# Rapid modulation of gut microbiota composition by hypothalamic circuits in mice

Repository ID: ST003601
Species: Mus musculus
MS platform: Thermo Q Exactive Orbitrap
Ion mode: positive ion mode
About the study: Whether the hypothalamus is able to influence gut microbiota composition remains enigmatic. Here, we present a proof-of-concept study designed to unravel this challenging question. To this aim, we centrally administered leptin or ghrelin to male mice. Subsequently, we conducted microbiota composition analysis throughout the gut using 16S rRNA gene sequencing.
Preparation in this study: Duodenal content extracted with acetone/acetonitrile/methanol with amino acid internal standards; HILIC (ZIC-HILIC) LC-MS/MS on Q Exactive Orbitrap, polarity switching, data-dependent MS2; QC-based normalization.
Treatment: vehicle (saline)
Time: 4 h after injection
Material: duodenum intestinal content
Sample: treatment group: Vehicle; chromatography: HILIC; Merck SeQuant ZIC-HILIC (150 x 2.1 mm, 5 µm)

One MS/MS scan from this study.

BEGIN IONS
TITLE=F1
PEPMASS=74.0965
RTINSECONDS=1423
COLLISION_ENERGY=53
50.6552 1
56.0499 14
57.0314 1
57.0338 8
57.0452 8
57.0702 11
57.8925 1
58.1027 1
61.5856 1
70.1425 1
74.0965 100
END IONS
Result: Ion formula C4H12N+; adduct and structure open.
